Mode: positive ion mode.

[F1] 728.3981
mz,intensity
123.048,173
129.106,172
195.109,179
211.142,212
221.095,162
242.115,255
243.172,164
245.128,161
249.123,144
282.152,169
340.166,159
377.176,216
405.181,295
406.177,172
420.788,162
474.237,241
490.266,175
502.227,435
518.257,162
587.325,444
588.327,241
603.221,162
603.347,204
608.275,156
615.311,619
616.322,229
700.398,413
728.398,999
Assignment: Best ion formula, uncertain: C36H54N7O9+. Estimated probability 0.59. RT 335 s.
Candidates for C36H53N7O9 [M+H]+, with the chance of each: CC(C)CC1NC(=O)C(Cc2ccc(O)cc2)NC(=O)CNC(=O)C(CO)NC(=O)C2CCCN2C(=O)C2CCCN2C(=O)C(CC(C)C)NC1=O: 20%; Citrusin III, CC(C)CC1NC(=O)C2CCCN2C(=O)C(CO)NC(=O)CNC(=O)C(Cc2ccc(O)cc2)NC(=O)C2CCCN2C(=O)C(CC(C)C)NC1=O: 11%; something else: 69%
Assigned peaks: m/z 211.142 C11H19N2O2+; m/z 221.095 C16H13O+; m/z 245.128 C14H17N2O2+; m/z 249.123 C13H17N2O3+; m/z 405.181 C24H25N2O4+; m/z 588.327 C31H46N3O8+; m/z 700.398 C35H54N7O8+ (CO lost); m/z 728.398 C36H54N7O9+ (precursor)

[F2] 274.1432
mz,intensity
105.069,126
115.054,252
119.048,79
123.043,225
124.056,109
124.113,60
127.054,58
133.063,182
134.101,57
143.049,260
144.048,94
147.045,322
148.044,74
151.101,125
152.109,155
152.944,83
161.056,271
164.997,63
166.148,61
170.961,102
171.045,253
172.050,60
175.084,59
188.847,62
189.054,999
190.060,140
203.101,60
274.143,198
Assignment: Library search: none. No formula scored well. Fragments with one fitting formula: 127.054 C10H7+, 115.054 C9H7+, 105.069 C8H9+. RT 339 s.

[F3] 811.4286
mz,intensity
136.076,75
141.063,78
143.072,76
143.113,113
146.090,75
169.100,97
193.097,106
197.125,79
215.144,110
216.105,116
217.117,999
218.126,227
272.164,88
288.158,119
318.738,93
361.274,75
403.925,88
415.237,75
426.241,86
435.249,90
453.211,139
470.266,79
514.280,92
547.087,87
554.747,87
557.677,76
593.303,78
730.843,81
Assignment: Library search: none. No formula scored well. Fragments with one fitting formula: 169.100 C13H13+, 146.090 C5H12N3O2+. RT 340 s.

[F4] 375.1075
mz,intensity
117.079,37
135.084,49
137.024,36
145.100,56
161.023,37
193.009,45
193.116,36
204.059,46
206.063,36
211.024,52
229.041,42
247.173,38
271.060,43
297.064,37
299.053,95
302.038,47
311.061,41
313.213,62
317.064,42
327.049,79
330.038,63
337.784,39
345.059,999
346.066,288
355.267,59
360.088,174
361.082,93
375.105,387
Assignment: C19H19O8+; most likely C19H18O8 as [M+H]+. No structure assigned. Estimated probability 0.86. RT 342 s.
Assigned peaks: m/z 145.100 C11H13+; m/z 211.024 C9H7O6+; m/z 271.060 C15H11O5+; m/z 299.053 C16H11O6+ (C3H8O2 lost); m/z 317.064 C16H13O7+ (C3H6O lost); m/z 327.049 C17H11O7+ (C2H8O lost); m/z 345.059 C17H13O8+ (C2H6 lost); m/z 346.066 C17H14O8+•; m/z 375.105 C19H19O8+ (precursor)

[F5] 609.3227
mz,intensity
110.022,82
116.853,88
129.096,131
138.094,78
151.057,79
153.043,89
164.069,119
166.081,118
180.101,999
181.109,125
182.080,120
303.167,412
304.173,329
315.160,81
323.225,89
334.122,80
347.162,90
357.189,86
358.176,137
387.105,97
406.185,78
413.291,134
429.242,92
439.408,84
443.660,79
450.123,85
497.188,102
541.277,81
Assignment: C33H45N4O7+; most likely C33H44N4O7 as [M+H]+. No structure assigned. This scan alone may not settle the call. Estimated probability 0.78. RT 352 s.
Candidates for C33H44N4O7 [M+H]+, with the chance of each: CCC1=C(C)C(Cc2[nH]c(Cc3[nH]c(CC4NC(=O)C(C)=C4CCO)c(C)c3CCC(=O)O)c(CCC(=O)O)c2C)NC1=O: 22%; CC=C1C(=O)NC(Cc2[nH]c(Cc3[nH]c(=CC4NC(=O)C(C)C4CC)c(=CO)c3CCC(=O)O)c(CCC(=O)O)c2C)C1C: 3%; CCC1C(=O)NC(Cc2[nH]c(Cc3[nH]c(C=C4NC(=O)C(C)C4CC)c(C)c3CCC(=O)O)c(CCC(=O)O)c2C)C1=CO: 3%; something else: 72%
Assigned peaks: m/z 164.069 C9H10NO2+; m/z 166.081 C4H12N3O4+; m/z 180.101 C10H14NO2+; m/z 182.080 C9H12NO3+; m/z 303.167 C17H23N2O3+; m/z 304.173 C14H26NO6+; m/z 323.225 C13H31N4O5+; m/z 334.122 C24H16NO+; m/z 347.162 C23H23O3+; m/z 406.185 C21H28NO7+; m/z 541.277 C32H37N4O4+ (CH8O3 lost)

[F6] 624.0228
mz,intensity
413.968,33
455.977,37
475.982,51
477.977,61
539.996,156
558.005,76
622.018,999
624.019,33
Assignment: Reads as inorganic or metal-containing ion. Estimated probability 0.80. RT 354 s.

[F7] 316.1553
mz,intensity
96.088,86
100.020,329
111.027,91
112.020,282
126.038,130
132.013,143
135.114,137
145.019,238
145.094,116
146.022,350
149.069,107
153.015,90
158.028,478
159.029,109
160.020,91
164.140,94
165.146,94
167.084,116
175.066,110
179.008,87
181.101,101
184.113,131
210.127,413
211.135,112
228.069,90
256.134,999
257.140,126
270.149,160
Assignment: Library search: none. No formula scored well. Mass differences fit CH2O2 to 270.149, C2H4O2 to 256.134, C5H8O4 to 184.113. RT 358 s.

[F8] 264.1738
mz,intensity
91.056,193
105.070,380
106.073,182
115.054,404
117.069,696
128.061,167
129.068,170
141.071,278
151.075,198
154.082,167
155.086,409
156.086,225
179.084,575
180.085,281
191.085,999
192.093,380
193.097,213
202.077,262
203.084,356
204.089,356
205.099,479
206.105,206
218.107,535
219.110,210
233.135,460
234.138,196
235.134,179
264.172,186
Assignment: [M+H]+ of C19H21N, probably Nortriptyline, CNCCC=C1c2ccccc2CCc2ccccc21. RT 360 s.

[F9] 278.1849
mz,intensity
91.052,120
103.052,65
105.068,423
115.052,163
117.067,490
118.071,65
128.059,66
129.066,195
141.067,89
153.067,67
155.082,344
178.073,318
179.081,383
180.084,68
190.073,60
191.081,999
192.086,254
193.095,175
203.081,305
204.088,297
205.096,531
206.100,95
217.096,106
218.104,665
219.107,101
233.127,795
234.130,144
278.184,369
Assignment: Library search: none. Candidate ion formulas, none certain: C15H24N3O2+ (56% of fragment height). Mass differences fit C2H7N to 233.127. RT 363 s.

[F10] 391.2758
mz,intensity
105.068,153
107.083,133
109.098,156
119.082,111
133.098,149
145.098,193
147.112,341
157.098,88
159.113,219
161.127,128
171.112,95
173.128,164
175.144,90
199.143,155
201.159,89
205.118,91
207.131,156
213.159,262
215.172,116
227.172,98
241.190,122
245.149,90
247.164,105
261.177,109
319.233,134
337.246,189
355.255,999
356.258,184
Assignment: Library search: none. No formula scored well. Mass differences fit 2 H2O to 355.255. RT 364 s.

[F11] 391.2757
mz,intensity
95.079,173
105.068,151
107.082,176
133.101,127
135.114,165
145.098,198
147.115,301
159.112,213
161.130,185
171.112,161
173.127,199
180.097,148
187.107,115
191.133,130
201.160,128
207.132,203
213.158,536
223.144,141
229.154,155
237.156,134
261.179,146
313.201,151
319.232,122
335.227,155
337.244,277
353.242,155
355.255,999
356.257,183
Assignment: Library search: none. No formula scored well. Mass differences fit 2 H2O to 355.255, 3 H2O to 337.244. Fragments with one fitting formula: 133.101 C10H13+. RT 367 s.

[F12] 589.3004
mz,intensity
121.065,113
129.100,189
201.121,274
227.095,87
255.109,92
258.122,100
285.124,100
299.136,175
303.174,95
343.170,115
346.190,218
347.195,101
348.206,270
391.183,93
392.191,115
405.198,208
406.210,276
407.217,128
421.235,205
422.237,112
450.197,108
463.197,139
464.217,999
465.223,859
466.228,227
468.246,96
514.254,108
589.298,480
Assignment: C33H41N4O6+; most likely C33H40N4O6 as [M+H]+. No structure assigned. Estimated probability 0.81. RT 369 s.
Candidates for C33H40N4O6 [M+H]+, with the chance of each: CC=C1C(=CC2=NC(=Cc3[nH]c(CC4NC(=O)C(CC)=C4C)c(C)c3CCC(=O)O)C(CCC(=O)O)=C2C)NC(=O)C1C (in silico): 13%; something else: 87%
Assigned peaks: m/z 121.065 C8H9O+; m/z 201.121 C9H17N2O3+; m/z 258.122 C14H16N3O2+; m/z 299.136 C17H19N2O3+; m/z 303.174 C22H23O+; m/z 343.170 C24H23O2+; m/z 346.190 C22H24N3O+; m/z 348.206 C22H26N3O+; m/z 391.183 C20H27N2O6+; m/z 392.191 C20H28N2O6+•; m/z 405.198 C21H29N2O6+; m/z 406.210 C24H28N3O3+; m/z 422.237 C22H34N2O6+•; m/z 450.197 C25H28N3O5+; m/z 465.223 C28H33O6+; m/z 468.246 C26H34N3O5+; m/z 514.254 C32H36NO5+ (CH5N3O lost); m/z 589.298 C33H41N4O6+ (precursor)

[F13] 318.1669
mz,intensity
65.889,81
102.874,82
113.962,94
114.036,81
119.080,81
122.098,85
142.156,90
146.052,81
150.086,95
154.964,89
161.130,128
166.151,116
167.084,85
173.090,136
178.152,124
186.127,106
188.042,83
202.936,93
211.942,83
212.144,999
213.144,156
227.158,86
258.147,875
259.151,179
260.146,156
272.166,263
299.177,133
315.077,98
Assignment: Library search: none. No formula scored well. Fragments with one fitting formula: 119.080 C4H11N2O2+. RT 385 s.

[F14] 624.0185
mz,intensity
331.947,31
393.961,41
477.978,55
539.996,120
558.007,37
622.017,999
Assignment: Reads as inorganic or metal-containing ion. Estimated probability 0.80. RT 388 s.

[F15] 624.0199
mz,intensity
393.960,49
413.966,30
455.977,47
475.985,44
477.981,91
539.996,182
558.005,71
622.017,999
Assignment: Reads as inorganic or metal-containing ion. Estimated probability 0.80. RT 405 s.

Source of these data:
Source: Homo sapiens
Mass spectrometer: maXis
Preparation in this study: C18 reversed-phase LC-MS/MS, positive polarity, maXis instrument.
Material: stool
Clinical group: inflammatory bowel disease
Method: C18 LC-MS/MS, positive mode, maXis
Project: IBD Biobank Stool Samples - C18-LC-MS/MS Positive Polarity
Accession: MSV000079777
